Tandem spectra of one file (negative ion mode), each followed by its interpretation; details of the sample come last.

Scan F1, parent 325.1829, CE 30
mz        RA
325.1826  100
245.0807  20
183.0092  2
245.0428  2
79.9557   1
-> Ion formula C18H29O3S-; adduct and structure open. A better scan would help confirm this. tR 1.2 min.

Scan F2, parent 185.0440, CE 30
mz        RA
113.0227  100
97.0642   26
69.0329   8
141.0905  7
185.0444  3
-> C8H9O5-; most likely C8H10O5 as [M-H]-. No structure assigned. Confidence 0.85. tR 1.3 min.
Possible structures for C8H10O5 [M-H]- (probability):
3-(2,6-dioxooxan-3-yl)propanoic acid, O=C(O)CCC1CCC(=O)OC1=O 0.11
something else 0.89
Fragment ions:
69.0329 C4H5O- (loss of C4H4O4)
97.0642 C6H9O- (loss of C2O4)
113.0227 C5H5O3- (loss of C3H4O2)
185.0444 C8H9O5- precursor

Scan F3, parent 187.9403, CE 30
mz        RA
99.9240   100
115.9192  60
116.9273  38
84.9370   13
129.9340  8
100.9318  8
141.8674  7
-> Likely inorganic or metal-containing ion. Confidence 0.80. tR 1.3 min.

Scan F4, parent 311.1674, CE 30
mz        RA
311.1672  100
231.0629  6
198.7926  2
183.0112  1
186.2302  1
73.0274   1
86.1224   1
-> Ion formula C17H27O3S-; adduct and structure open. A better scan would help confirm this. tR 1.3 min.

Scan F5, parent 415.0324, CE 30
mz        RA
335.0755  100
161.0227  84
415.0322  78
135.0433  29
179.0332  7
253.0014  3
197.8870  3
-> Tentative composition C16H15O11S-. Confidence 0.58. tR 1.3 min.
Possible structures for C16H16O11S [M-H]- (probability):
O=C(C=Cc1ccc(O)c(O)c1)OC1CC(C(=O)O)=CC(O)C1OS(=O)(=O)O 0.27
something else 0.73
Fragment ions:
135.0433 C8H7O2-
161.0227 C9H5O3-
179.0332 C9H7O4-
335.0755 C16H15O8- (loss of SO3)
415.0322 C16H15O11S- precursor

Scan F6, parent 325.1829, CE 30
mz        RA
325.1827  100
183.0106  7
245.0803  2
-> C18H29O3S-; most likely C18H30O3S as [M-H]-. No structure assigned. Class: Benzene and substituted derivatives. A better scan would help confirm this. Confidence 0.84. tR 1.3 min.
Possible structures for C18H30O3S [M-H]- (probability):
Dodecylbenzenesulfonic acid, CCCCCCCCCCCCc1ccc(S(=O)(=O)O)cc1 0.30
4-dodecan-2-ylbenzenesulfonic acid, CCCCCCCCCCC(C)c1ccc(S(=O)(=O)O)cc1 0.08
4-dodecan-3-ylbenzenesulfonic acid, CCCCCCCCCC(CC)c1ccc(S(=O)(=O)O)cc1 0.06
4-(4,6,8-trimethylnonan-2-yl)benzenesulfonic acid, CC(C)CC(C)CC(C)CC(C)c1ccc(S(=O)(=O)O)cc1 0.05
3-dodecylbenzenesulfonic acid, CCCCCCCCCCCCc1cccc(S(=O)(=O)O)c1 0.04
something else 0.47
Fragment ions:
183.0106 C8H7O3S- (loss of C10H22)
325.1827 C18H29O3S- precursor

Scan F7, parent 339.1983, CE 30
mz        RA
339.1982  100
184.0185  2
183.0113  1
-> C19H31O3S-; most likely C19H32O3S as [M-H]-. No structure assigned. Confidence 0.87. tR 1.3 min.
Fragment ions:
183.0113 C8H7O3S- (loss of C11H24)
339.1982 C19H31O3S- precursor

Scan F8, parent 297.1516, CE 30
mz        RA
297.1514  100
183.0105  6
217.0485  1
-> C16H25O3S-; most likely C16H26O3S as [M-H]-. No structure assigned. Class: Benzene and substituted derivatives. A better scan would help confirm this. Confidence 0.93. tR 1.4 min.
Possible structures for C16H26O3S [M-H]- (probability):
4-decan-3-ylbenzenesulfonic acid, CCCCCCCC(CC)c1ccc(S(=O)(=O)O)cc1 0.17
4-decan-2-ylbenzenesulfonic acid, CCCCCCCCC(C)c1ccc(S(=O)(=O)O)cc1 0.06
4-decylbenzenesulfonic acid, CCCCCCCCCCc1ccc(S(=O)(=O)O)cc1 0.04
4-decan-5-ylbenzenesulfonic acid, CCCCCC(CCCC)c1ccc(S(=O)(=O)O)cc1 0.04
C10-LAS, CCCCCCC(CCC)c1ccc(S(=O)(=O)O)cc1 0.03
something else 0.66
Fragment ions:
183.0105 C8H7O3S- (loss of C8H18)
297.1514 C16H25O3S- precursor

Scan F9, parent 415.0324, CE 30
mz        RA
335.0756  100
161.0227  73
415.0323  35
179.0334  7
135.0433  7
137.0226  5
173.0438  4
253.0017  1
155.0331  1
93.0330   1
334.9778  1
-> Tentative composition C16H15O11S-. Confidence 0.58. tR 1.4 min.
Possible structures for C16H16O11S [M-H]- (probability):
O=C(C=Cc1ccc(O)c(O)c1)OC1CC(C(=O)O)=CC(O)C1OS(=O)(=O)O 0.27
something else 0.73
Fragment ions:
135.0433 C8H7O2-
137.0226 C7H5O3-
161.0227 C9H5O3-
179.0334 C9H7O4-
335.0756 C16H15O8- (loss of SO3)
415.0323 C16H15O11S- precursor

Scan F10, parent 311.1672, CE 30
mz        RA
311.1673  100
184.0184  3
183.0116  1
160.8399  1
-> Tentative composition C17H27O3S-. Confidence 0.53. tR 1.4 min.
Possible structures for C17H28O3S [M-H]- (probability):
4-undecan-2-ylbenzenesulfonic acid, CCCCCCCCCC(C)c1ccc(S(=O)(=O)O)cc1 0.30
something else 0.70
Fragment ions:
183.0116 C8H7O3S- (loss of C9H20)
311.1673 C17H27O3S- precursor

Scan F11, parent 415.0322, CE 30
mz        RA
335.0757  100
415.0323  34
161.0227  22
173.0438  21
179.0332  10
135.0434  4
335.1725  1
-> Tentative composition C16H15O11S-. Confidence 0.58. tR 1.5 min.
Possible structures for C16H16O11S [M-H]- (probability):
O=C(C=Cc1ccc(O)c(O)c1)OC1CC(C(=O)O)=CC(O)C1OS(=O)(=O)O 0.27
something else 0.73
Fragment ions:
135.0434 C8H7O2-
161.0227 C9H5O3-
173.0438 C7H9O5-
179.0332 C9H7O4-
335.0757 C16H15O8- (loss of SO3)
415.0323 C16H15O11S- precursor

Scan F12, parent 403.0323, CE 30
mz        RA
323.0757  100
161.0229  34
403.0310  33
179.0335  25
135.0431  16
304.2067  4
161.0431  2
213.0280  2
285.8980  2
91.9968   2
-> Tentative composition C15H15O11S-. Confidence 0.64. tR 1.5 min.
Possible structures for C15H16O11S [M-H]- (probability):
O=C(C=Cc1ccc(O)c(O)c1)OCC(O)C1CC(OS(=O)(=O)O)C(=O)O1 (in silico) 0.07
O=C(C=Cc1ccc(O)c(O)c1)OCC(OS(=O)(=O)O)C1CC(O)C(=O)O1 (in silico) 0.03
something else 0.90
Fragment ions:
135.0431 C8H7O2-
161.0229 C9H5O3-
179.0335 C9H7O4-
323.0757 C15H15O8- (loss of SO3)
403.0310 C15H15O11S- precursor

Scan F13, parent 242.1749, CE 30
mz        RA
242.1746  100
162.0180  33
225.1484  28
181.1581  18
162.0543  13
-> C13H24NO3-; most likely C13H25NO3 as [M-H]-. No structure assigned. tR 1.5 min.

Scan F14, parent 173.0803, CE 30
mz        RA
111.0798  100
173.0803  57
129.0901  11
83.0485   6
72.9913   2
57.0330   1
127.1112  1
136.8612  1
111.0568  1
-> [M-H]- of C8H14O4, probably Suberic acid, O=C(O)CCCCCCC(=O)O. Confidence 0.82. tR 1.5 min.
Possible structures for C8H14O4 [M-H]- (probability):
Suberic acid, O=C(O)CCCCCCC(=O)O 0.82
something else 0.18
Fragment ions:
83.0485 C5H7O- (loss of C3H6O3)
111.0798 C7H11O- (loss of CH2O3)
129.0901 C7H13O2- (loss of CO2)
173.0803 C8H13O4- precursor

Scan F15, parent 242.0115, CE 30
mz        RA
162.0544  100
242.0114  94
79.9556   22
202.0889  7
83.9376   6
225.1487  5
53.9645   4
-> C9H8NO5S-; most likely C9H9NO5S as [M-H]-. No structure assigned. Confidence 0.83. tR 1.5 min.
Fragment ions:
162.0544 C9H8NO2- (loss of SO3)
242.0114 C9H8NO5S- precursor

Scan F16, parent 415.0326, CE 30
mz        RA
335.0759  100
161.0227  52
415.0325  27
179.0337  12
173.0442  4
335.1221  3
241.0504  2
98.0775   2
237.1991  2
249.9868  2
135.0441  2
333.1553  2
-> Tentative composition C16H15O11S-. Confidence 0.58. tR 1.6 min.
Possible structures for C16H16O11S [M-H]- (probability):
O=C(C=Cc1ccc(O)c(O)c1)OC1CC(C(=O)O)=CC(O)C1OS(=O)(=O)O 0.27
something else 0.73
Fragment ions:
161.0227 C9H5O3-
173.0442 C7H9O5-
179.0337 C9H7O4-
335.0759 C16H15O8- (loss of SO3)
415.0325 C16H15O11S- precursor

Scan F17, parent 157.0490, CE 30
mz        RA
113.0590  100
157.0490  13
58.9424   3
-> C7H9O4-; most likely C7H10O4 as [M-H]-. No structure assigned. A better scan would help confirm this. Confidence 0.92. tR 1.6 min.
Fragment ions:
113.0590 C6H9O2- (loss of CO2)
157.0490 C7H9O4- precursor

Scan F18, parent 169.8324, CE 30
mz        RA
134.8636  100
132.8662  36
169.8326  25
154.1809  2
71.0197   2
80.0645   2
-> Likely inorganic or metal-containing ion. Confidence 0.65. tR 1.6 min.

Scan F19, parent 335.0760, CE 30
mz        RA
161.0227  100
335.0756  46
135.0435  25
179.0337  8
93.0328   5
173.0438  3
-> C16H15O8-; most likely C16H16O8 as [M-H]-. No structure assigned. Class: Cinnamic acids and derivatives. Confidence 0.87. tR 1.6 min.
Possible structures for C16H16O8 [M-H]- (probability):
3-Caffeoylquinic acid lactone, O=C(C=Cc1ccc(O)c(O)c1)OC1CC2(O)CC(OC2=O)C1O 0.10
4-Caffeoyl-1,5-quinide, O=C(C=Cc1ccc(O)c(O)c1)OC1C(O)CC2(O)CC1OC2=O 0.09
4-o-caffeoylshikimic acid, O=C(C=Cc1ccc(O)c(O)c1)OC1C(O)C=C(C(=O)O)CC1O 0.04
Dactylifric acid, O=C(C=Cc1ccc(O)c(O)c1)OC1C=C(C(=O)O)CC(O)C1O 0.04
O=C(C=Cc1ccc(O)c(O)c1)OC1CC2(O)CC(O)C1OC2=O 0.03
something else 0.70
Fragment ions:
93.0328 C6H5O-
135.0435 C8H7O2-
161.0227 C9H5O3- (loss of C7H10O5)
179.0337 C9H7O4- (loss of C7H8O4)
335.0756 C16H15O8- precursor

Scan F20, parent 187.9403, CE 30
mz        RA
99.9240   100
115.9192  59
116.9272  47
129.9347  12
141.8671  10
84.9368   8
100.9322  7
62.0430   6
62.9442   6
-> Likely inorganic or metal-containing ion. Confidence 0.80. tR 1.6 min.

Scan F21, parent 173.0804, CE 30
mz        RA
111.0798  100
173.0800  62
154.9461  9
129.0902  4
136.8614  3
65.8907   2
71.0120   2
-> [M-H]- of C8H14O4, probably Suberic acid, O=C(O)CCCCCCC(=O)O. Confidence 0.74. tR 1.6 min.
Possible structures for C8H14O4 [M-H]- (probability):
Suberic acid, O=C(O)CCCCCCC(=O)O 0.74
something else 0.26
Fragment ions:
111.0798 C7H11O- (loss of CH2O3)
129.0902 C7H13O2- (loss of CO2)
173.0800 C8H13O4- precursor

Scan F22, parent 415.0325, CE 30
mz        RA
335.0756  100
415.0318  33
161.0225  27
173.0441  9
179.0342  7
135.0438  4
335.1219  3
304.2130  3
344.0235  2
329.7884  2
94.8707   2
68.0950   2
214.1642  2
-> Tentative composition C16H15O11S-. Confidence 0.58. tR 1.6 min.
Possible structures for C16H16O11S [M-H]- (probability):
O=C(C=Cc1ccc(O)c(O)c1)OC1CC(C(=O)O)=CC(O)C1OS(=O)(=O)O 0.27
something else 0.73
Fragment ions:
161.0225 C9H5O3-
173.0441 C7H9O5-
179.0342 C9H7O4-
335.0756 C16H15O8- (loss of SO3)
415.0318 C16H15O11S- precursor

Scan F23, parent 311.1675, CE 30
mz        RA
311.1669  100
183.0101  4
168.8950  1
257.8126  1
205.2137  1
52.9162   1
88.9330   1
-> [M-H]- of C17H28O3S; a weak lead is C11-LAS, CCCCCCC(CCCC)c1ccc(S(=O)(=O)O)cc1 or something close to it. tR 1.6 min.

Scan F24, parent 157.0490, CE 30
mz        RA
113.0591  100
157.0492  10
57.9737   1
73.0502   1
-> Ion formula C7H9O4-; adduct and structure open. A better scan would help confirm this. Confidence 0.98. tR 1.6 min.
Fragment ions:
113.0591 C6H9O2- (loss of CO2)
157.0492 C7H9O4- precursor

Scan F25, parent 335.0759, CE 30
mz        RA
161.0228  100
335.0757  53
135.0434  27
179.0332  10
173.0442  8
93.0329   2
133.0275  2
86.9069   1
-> C16H15O8-; most likely C16H16O8 as [M-H]-. No structure assigned. Class: Cinnamic acids and derivatives. Confidence 0.87. tR 1.7 min.
Possible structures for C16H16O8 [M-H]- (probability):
3-Caffeoylquinic acid lactone, O=C(C=Cc1ccc(O)c(O)c1)OC1CC2(O)CC(OC2=O)C1O 0.10
4-Caffeoyl-1,5-quinide, O=C(C=Cc1ccc(O)c(O)c1)OC1C(O)CC2(O)CC1OC2=O 0.09
4-o-caffeoylshikimic acid, O=C(C=Cc1ccc(O)c(O)c1)OC1C(O)C=C(C(=O)O)CC1O 0.04
Dactylifric acid, O=C(C=Cc1ccc(O)c(O)c1)OC1C=C(C(=O)O)CC(O)C1O 0.04
O=C(C=Cc1ccc(O)c(O)c1)OC1CC2(O)CC(O)C1OC2=O 0.03
something else 0.70
Fragment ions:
135.0434 C8H7O2-
161.0228 C9H5O3- (loss of C7H10O5)
173.0442 C7H9O5- (loss of C9H6O3)
179.0332 C9H7O4- (loss of C7H8O4)
335.0757 C16H15O8- precursor

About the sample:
Mass spectrometer: Thermo Q Exactive Plus Orbitrap
Preparation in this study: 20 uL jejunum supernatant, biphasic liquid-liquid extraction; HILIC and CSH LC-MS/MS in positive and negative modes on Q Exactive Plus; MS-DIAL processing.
Run type: pooled QC
Method: HILIC, negative mode
Run details: material: Jejunum
Dataset: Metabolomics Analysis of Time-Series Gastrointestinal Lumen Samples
